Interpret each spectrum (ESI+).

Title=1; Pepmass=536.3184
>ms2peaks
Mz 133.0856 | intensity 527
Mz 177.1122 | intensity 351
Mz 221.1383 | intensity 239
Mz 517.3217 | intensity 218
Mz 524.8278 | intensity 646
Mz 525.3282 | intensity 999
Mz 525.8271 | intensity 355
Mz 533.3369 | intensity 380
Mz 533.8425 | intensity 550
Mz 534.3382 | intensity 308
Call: Low-mass fragments fit 133.0856 C6H13O3+. Retention 288 s.

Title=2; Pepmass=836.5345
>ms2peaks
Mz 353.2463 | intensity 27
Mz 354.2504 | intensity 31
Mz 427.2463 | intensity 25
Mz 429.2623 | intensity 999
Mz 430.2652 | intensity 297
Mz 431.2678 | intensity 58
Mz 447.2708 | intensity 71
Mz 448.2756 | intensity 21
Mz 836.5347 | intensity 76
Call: Ion formula probably C48H76NaO10+. The selected precursor is its M+1 isotope peak. (p = 0.85). Retention 361 s.

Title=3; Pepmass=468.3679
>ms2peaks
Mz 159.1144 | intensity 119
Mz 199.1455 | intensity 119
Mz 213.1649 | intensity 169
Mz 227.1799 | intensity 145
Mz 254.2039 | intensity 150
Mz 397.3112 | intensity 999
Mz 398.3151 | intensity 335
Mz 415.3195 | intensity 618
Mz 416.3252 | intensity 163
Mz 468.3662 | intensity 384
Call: Ion formula probably C27H50NO5+. This spectrum alone may not be enough to confirm it. Retention 448 s.

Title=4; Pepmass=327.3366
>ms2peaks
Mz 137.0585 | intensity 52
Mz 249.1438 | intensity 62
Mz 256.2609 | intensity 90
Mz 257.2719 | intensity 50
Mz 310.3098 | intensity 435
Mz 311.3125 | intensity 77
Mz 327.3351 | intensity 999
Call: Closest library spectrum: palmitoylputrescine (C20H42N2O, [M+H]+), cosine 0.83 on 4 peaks; too weak to name it. Tentative formulas, best first: C20H43N2O+ (50% of fragment height). Top candidate: [M+H]+ of C20H42N2O. Neutral losses: NH3 to 310.3098. Retention 471 s.

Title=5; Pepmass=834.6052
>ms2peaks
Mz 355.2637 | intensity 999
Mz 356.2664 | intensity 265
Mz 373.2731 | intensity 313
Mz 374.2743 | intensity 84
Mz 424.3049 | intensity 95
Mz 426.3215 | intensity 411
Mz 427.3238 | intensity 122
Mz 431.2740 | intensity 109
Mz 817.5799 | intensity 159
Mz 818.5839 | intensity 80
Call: Composition C48H84NO10+; not identified further. Retention 337 s.

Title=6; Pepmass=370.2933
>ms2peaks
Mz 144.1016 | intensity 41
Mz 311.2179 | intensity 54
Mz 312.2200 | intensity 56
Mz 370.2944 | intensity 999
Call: Ion formula probably C21H40NO4+. Class: Fatty Acyls. This ion alone may not settle the call. (p = 0.82). Retention 437 s.

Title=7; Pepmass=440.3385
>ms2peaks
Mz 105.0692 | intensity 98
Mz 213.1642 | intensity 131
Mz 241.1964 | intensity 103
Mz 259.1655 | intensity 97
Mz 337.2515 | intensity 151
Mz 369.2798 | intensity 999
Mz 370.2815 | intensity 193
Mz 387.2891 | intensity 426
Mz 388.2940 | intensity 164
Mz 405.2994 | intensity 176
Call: Neutral losses: H2O + NH3 to 405.2994. Low-mass fragments fit 105.0692 C8H9+. Retention 381 s.

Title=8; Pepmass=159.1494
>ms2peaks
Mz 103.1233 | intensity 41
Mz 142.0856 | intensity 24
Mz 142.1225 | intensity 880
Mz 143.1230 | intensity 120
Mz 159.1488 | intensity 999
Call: Ion C8H19N2O+, likely [M+H]+ of C8H18N2O; structure open. (p = 0.88). Retention 33 s.

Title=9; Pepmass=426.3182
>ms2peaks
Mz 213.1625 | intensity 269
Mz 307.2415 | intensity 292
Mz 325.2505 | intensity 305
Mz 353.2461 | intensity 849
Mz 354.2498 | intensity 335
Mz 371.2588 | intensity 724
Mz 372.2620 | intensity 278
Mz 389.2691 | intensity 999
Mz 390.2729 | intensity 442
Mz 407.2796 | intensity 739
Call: Ion formula probably C24H44NO5+. A better scan would help confirm this. Some main peaks are unassigned, so the spectrum may be mixed. Retention 324 s.

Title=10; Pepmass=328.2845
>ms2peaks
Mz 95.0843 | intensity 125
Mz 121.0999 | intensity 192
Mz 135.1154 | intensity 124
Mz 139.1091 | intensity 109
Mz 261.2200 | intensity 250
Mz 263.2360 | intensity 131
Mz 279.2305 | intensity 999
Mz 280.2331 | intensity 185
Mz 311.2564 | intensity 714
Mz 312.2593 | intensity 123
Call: Probably FA 18:2;O methyl ester, C19H34O3, as [M+NH4]+. (p = 0.73). Retention 591 s.

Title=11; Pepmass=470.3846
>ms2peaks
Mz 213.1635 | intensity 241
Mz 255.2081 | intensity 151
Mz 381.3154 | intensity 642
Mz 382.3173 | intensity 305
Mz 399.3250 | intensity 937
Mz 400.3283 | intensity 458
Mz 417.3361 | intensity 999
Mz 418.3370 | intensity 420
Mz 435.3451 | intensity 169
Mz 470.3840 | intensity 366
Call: Tentatively 5beta-Bufol, CC(CCCC(C)(O)CO)C1CCC2C3C(O)CC4CC(O)CCC4(C)C3CC(O)C12C or a related isomer (C27H48O5, [M+NH4]+). Class: Steroids and steroid derivatives. (p = 0.59). Retention 390 s.
Possible structures for C27H48O5 [M+NH4]+ (probability): Latimerol, CC(CCCC(CO)CO)C1CCC2C3C(O)CC4CC(O)CCC4(C)C3CC(O)C12C, p=24%; 5beta-Bufol, CC(CCCC(C)(O)CO)C1CCC2C3C(O)CC4CC(O)CCC4(C)C3CC(O)C12C, p=6%; not listed, p=70%

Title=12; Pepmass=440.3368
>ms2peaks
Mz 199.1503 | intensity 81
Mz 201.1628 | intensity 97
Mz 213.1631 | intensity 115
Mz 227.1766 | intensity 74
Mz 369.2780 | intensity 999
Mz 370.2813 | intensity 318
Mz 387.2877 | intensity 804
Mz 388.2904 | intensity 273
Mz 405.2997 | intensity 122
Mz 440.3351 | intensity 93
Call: [M+NH4]+ of C25H42O5; probably Cholic Acid, Methyl Ester, COC(=O)CCC(C)C1CCC2C3C(O)CC4CC(O)CCC4(C)C3CC(O)C12C or a near isomer. Class: Steroids and steroid derivatives. (p = 0.78). Retention 436 s.

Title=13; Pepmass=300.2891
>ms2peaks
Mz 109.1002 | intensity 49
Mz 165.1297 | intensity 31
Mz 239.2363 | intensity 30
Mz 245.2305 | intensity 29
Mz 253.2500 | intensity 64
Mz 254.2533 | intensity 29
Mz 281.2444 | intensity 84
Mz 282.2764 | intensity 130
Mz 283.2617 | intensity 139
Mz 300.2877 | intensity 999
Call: [M+H]+ of C18H37NO2; probably Palmitoylethanolamide, CCCCCCCCCCCCCCCC(=O)NCCO or a near isomer. (p = 0.89). Retention 553 s.
Possible structures for C18H37NO2 [M+H]+ (probability): Palmitoylethanolamide, CCCCCCCCCCCCCCCC(=O)NCCO, p=38%; not listed, p=62%

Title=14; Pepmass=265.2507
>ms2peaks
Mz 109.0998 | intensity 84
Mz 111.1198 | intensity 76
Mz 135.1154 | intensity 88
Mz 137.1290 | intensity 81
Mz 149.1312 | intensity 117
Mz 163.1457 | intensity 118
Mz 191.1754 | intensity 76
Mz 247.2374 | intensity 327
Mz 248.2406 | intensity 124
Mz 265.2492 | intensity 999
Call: Ion formula probably C18H33O+. This ion alone may not settle the call. Retention 533 s.

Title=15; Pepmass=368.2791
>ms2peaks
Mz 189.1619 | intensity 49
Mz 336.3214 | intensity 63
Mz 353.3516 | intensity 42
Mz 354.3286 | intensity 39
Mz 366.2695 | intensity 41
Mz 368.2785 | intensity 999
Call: Ion formula probably C21H38NO4+. Retention 410 s.

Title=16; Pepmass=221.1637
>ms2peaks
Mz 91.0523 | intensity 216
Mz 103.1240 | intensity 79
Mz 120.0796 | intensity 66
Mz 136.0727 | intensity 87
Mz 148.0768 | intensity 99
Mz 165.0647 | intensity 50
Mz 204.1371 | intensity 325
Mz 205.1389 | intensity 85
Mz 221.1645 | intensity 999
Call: Neutral losses: NH3 to 204.1371. Low-mass fragments fit 120.0796 C8H10N+. Retention 195 s.

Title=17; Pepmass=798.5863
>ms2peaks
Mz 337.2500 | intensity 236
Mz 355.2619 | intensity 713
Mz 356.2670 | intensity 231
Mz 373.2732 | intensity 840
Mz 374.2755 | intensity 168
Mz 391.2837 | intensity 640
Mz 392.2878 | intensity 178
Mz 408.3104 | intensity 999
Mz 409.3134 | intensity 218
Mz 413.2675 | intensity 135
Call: Tentatively 3a,7k-chenodeoxy-cholic-acid, CC(CCC(=O)O)C1CCC2C3C(=O)CC4CC(O)CCC4(C)C3CCC12C or a related isomer (C24H38O4, [2M+NH4]+). This ion alone may not settle the call. (p = 0.63). Retention 413 s.

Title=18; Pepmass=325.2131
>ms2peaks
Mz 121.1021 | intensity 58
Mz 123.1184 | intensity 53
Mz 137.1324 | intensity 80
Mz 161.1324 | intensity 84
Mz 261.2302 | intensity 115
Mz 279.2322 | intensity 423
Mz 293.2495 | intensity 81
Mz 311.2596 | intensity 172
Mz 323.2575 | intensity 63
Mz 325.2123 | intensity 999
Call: Low-mass fragments fit 161.1324 C12H17+, 137.1324 C10H17+. Retention 603 s.

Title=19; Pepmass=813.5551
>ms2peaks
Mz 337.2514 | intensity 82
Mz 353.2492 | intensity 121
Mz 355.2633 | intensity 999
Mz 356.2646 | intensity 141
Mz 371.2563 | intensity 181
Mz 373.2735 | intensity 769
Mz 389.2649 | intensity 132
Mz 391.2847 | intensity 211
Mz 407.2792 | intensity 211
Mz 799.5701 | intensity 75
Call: Ion formula probably C48H77O10+. This ion alone may not settle the call. (p = 0.70). Retention 343 s.

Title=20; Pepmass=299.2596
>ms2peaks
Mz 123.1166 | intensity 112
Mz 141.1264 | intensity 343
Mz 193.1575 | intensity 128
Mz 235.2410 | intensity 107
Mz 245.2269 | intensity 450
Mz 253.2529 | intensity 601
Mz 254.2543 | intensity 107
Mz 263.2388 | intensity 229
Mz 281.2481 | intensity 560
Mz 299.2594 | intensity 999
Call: Neutral losses: H2O to 281.2481, CH2O2 to 253.2529, 3 H2O to 245.2269, CH2O2 + H2O to 235.2410. Low-mass fragments fit 123.1166 C9H15+. Retention 548 s.

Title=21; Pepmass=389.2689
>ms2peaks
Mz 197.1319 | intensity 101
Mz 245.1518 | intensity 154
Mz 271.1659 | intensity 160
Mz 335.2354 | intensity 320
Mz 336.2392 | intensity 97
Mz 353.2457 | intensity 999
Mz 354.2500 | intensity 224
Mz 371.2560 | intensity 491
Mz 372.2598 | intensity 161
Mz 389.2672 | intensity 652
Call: [M+H-H2O]+ of C24H38O5, probably 7-Ketodeoxycholic acid, CC(CCC(=O)O)C1CCC2C3C(=O)CC4CC(O)CCC4(C)C3CC(O)C12C. Class: Steroids and steroid derivatives. (p = 0.70). Retention 360 s.
Possible structures (probability): 7-Ketodeoxycholic acid, CC(CCC(=O)O)C1CCC2C3C(=O)CC4CC(O)CCC4(C)C3CC(O)C12C as [M+H-H2O]+, p=70%; CC(CCC(=O)O)C1CCC2C3=CCC4CC(O)CCC4(C)C3=CC(O)C21C as [M+H]+, p=4%; not listed, p=26%

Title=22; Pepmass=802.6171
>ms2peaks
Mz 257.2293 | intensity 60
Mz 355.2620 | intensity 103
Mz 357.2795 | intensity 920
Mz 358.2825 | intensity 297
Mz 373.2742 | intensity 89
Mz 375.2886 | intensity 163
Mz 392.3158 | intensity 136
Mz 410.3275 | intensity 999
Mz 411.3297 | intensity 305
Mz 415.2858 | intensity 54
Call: Composition C48H84NO8+; not identified further. This ion alone may not settle the call. Retention 395 s.

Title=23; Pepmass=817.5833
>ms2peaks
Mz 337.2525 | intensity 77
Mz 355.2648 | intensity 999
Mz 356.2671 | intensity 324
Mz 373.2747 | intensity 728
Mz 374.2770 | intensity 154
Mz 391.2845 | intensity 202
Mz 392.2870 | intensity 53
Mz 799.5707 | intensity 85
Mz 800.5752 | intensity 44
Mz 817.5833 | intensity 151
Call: Composition C48H81O10+; not identified further. Retention 335 s.

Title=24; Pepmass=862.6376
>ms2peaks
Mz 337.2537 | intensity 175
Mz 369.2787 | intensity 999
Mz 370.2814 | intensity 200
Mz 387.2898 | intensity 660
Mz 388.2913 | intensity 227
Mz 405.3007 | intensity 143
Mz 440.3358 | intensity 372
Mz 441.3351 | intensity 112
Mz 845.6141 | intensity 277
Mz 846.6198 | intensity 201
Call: [2M+NH4]+ of C25H42O5; probably Cholic Acid, Methyl Ester, COC(=O)CCC(C)C1CCC2C3C(O)CC4CC(O)CCC4(C)C3CC(O)C12C or a near isomer. Class: Steroids and steroid derivatives. This ion alone may not settle the call. (p = 0.72). Retention 437 s.

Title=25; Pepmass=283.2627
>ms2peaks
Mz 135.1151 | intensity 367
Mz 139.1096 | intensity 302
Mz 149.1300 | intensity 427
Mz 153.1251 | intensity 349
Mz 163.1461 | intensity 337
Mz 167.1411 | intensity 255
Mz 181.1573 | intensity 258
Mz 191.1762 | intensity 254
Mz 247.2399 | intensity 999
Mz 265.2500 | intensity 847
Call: Neutral losses: H2O to 265.2500, 2 H2O to 247.2399. Retention 533 s.

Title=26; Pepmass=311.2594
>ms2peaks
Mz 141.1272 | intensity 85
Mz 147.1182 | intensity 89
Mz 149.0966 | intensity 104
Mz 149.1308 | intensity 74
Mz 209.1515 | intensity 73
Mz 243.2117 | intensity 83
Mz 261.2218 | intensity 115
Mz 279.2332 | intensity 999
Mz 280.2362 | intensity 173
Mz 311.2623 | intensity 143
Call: Ion formula probably C19H35O3+. This spectrum alone may not be enough to confirm it. Retention 603 s.

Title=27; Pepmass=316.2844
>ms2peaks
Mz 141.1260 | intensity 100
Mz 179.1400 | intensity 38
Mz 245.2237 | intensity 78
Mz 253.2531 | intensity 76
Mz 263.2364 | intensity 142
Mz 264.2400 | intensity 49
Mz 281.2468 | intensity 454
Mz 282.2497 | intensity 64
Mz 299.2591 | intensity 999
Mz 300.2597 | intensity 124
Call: Composition C18H38NO3+; not identified further. This ion alone may not settle the call. Retention 551 s.

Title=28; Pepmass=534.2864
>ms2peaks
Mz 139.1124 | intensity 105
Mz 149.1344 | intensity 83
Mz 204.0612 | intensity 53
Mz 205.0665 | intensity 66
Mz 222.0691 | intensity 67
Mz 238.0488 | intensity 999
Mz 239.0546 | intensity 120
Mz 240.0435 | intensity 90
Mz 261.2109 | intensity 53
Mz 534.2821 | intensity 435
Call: Tentative formulas, best first: C27H45NNaO6S+ (81% of fragment height). Retention 483 s.

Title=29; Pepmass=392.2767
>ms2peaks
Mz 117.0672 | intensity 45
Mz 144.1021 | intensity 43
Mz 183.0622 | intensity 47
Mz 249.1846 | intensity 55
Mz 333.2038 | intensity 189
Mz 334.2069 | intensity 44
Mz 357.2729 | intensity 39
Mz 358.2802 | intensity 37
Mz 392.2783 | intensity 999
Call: Tentative formulas, best first: C23H38NO4+ (46% of fragment height). Low-mass fragments fit 144.1021 C7H14NO2+. Retention 435 s.

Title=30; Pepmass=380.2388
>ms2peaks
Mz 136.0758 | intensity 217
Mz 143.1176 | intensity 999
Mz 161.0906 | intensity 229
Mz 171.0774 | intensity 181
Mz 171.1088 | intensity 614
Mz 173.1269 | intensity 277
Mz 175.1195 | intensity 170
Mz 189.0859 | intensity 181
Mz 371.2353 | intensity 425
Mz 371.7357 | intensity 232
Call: Low-mass fragments fit 161.0906 C6H13N2O3+, 143.1176 C7H15N2O+, 136.0758 C8H10NO+. Retention 227 s.

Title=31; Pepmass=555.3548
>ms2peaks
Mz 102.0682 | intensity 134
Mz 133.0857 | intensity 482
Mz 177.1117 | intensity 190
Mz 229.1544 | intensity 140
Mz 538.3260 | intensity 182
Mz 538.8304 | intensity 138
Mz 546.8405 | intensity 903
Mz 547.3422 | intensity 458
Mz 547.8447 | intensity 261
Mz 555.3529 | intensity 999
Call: Neutral losses: NH3 to 538.3260. Low-mass fragments fit 133.0857 C6H13O3+. Retention 287 s.

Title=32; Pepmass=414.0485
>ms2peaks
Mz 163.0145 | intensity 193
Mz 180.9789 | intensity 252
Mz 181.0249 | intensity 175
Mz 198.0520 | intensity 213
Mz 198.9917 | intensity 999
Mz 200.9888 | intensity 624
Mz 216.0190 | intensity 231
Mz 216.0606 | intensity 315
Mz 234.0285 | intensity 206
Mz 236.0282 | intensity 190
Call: Ion formula probably C12H23Cl3NO8+. Class: Organooxygen compounds. (p = 0.90). Retention 221 s.

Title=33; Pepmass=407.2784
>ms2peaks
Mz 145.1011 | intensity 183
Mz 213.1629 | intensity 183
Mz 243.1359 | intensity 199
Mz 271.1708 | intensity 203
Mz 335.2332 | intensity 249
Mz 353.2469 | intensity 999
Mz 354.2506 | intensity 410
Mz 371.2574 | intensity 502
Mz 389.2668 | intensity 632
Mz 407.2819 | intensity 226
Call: Tentatively 3-alpha-7-beta-12-keto, CC(CCC(=O)O)C1CCC2C3C(O)CC4CC(O)CCC4(C)C3CC(=O)C12C (C24H38O5, [M+H]+). Class: Steroids and steroid derivatives. (p = 0.55). Retention 361 s.
Possible structures for C24H38O5 [M+H]+ (probability): 3-alpha-7-beta-12-keto, CC(CCC(=O)O)C1CCC2C3C(O)CC4CC(O)CCC4(C)C3CC(=O)C12C, p=55%; 3alpha,12beta-Dihydroxy-11-oxo-5beta-cholan-24-oic Acid, CC(CCC(=O)O)C1CCC2C3CCC4CC(O)CCC4(C)C3C(=O)C(O)C12C, p=5%; CC(CCC(=O)O)C1CC(=O)C2C3CCC4CC(O)CCC4(C)C3CC(O)C12C, p=4%; not listed, p=36%

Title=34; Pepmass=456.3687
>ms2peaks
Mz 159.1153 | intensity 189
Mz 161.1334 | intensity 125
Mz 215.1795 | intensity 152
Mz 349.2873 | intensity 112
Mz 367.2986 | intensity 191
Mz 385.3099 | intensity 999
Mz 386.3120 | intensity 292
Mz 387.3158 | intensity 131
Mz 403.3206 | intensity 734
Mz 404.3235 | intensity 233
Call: Tentatively CC(O)C(O)CCC(C)C1CCC2C3C(O)CC4CC(O)CCC4(C)C3CC(O)C12C or a related isomer (C26H46O5, [M+NH4]+). Class: Steroids and steroid derivatives. (p = 0.51). Retention 373 s.
Possible structures for C26H46O5 [M+NH4]+ (probability): CC(O)C(O)CCC(C)C1CCC2C3C(O)CC4CC(O)CCC4(C)C3CC(O)C12C, p=25%; CC(CCC(O)CCO)C1CCC2C3C(O)CC4CC(O)CCC4(C)C3CC(O)C12C, p=15%; not listed, p=60%

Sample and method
Species: Homo sapiens
Instrument: maXis
Study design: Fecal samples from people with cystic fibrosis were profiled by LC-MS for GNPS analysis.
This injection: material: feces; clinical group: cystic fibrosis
Title: CF Fecal study
Repository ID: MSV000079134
